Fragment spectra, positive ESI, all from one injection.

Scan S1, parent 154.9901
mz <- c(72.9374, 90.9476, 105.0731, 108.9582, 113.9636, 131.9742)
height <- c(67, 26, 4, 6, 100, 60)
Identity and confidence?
Reads as inorganic or metal-containing ion. Retention time: 330 s.

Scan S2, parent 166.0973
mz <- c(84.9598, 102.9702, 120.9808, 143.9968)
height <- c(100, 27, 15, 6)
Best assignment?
Best ion formula, uncertain: C8H12N3O+. This spectrum alone may not be enough to confirm it. Some main peaks are unassigned, so the spectrum may be mixed. Retention time: 331 s.

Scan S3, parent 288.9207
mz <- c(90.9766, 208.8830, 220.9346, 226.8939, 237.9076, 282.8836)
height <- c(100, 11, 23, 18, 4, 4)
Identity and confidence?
Reads as inorganic or metal-containing ion. Retention time: 333 s.

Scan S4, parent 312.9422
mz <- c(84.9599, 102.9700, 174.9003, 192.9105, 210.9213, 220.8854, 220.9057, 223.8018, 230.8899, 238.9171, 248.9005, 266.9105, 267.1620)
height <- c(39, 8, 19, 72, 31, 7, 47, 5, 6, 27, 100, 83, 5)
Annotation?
Reads as inorganic or metal-containing ion. Retention time: 334 s.

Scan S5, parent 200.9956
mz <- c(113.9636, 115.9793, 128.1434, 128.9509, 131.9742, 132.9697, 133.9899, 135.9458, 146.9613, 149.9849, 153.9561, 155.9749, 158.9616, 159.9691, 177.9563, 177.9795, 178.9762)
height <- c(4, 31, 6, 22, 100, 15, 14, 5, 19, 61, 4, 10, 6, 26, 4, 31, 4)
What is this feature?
Reads as inorganic or metal-containing ion. Retention time: 334 s.

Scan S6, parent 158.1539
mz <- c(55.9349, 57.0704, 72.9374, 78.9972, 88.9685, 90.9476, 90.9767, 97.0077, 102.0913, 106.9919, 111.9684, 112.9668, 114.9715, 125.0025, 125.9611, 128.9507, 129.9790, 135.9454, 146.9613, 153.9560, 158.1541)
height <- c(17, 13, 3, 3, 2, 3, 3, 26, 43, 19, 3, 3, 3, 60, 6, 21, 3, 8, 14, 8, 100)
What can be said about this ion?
Ion C9H20NO+, likely [M+H]+ of C9H19NO; structure open. Some main peaks are unassigned, so the spectrum may be mixed. Retention time: 335 s.

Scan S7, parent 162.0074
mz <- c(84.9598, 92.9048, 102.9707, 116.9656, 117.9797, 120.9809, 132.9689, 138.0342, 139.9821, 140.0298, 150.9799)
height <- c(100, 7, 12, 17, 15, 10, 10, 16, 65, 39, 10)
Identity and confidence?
Reads as inorganic or metal-containing ion. Retention time: 336 s.

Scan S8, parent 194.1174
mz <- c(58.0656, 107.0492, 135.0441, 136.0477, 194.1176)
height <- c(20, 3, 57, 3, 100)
ann <- c("C3H8N+", "C7H7O+ (loss of C4H9NO)", "C8H7O2+ (loss of C3H9N)", NA, "C11H16NO2+ precursor")
Annotation?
Ion C11H16NO2+, likely [M]+ of C11H16NO2; structure open. Retention time: 337 s.
Structure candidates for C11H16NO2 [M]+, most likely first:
56% (4-carboxyphenyl)methyl-trimethylazanium, C[N+](C)(C)Cc1ccc(C(=O)O)cc1
6% (3-carboxyphenyl)methyl-trimethylazanium, C[N+](C)(C)Cc1cccc(C(=O)O)c1
38% none of these

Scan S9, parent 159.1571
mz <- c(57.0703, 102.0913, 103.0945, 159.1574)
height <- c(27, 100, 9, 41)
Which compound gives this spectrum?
Ion C9H20NO+, likely [M+H]+ of C9H19NO; structure open. The selected precursor is its M+1 isotope peak. Retention time: 339 s.

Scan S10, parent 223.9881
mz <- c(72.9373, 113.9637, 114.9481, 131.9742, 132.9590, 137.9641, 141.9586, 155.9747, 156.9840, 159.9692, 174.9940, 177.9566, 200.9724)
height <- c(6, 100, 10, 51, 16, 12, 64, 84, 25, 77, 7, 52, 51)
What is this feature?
Reads as inorganic or metal-containing ion. Retention time: 339 s.

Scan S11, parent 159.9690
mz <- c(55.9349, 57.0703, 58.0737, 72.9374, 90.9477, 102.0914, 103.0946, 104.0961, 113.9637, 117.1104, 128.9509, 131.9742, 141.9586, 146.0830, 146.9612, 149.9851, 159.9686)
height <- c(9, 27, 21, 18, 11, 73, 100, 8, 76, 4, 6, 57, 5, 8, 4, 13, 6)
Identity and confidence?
Likely iron adduct ion: FeC3H6NO3+. Retention time: 340 s.

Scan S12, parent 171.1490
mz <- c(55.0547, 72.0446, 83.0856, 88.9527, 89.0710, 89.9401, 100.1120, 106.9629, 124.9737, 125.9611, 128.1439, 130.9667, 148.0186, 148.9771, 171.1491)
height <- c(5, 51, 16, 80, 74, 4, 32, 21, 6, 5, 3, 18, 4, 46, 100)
ann <- c("C4H7+", "C3H6NO+ (loss of C6H13N)", "C6H11+ (loss of C3H8N2O)", NA, "C3H9N2O+ (loss of C6H10)", NA, "C6H14N+ (loss of C3H5NO)", NA, NA, NA, "C8H18N+ (loss of HNCO)", NA, NA, NA, "C9H19N2O+ precursor")
Best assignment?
Ion C9H19N2O+, likely [M+H]+ of C9H18N2O; structure open. Retention time: 340 s.
Structure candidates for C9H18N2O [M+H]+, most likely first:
32% 3-Cyclohexyl-1,1-dimethylurea, CN(C)C(=O)NC1CCCCC1
4% 1-Cyclohexyl-3-ethylurea, CCNC(=O)NC1CCCCC1
64% none of these

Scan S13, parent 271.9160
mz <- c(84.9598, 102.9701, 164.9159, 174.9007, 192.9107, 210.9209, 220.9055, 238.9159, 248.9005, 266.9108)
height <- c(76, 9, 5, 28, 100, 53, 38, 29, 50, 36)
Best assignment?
Reads as inorganic or metal-containing ion. Retention time: 341 s.

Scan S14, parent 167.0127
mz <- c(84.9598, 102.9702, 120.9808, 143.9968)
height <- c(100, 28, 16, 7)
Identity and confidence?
Reads as inorganic or metal-containing ion. Retention time: 341 s.

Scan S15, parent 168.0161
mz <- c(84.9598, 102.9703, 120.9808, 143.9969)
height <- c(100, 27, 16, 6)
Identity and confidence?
Reads as inorganic or metal-containing ion. Retention time: 342 s.

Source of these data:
MS platform: Q Exactive
Study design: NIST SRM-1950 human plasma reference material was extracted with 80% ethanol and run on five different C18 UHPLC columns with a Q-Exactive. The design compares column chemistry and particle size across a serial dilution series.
Run details: method: Kinetex 2.6 um C18; run type: blank
Dataset: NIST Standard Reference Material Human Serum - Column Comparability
Tags: GNPS, NIST, Serum, Chromatography
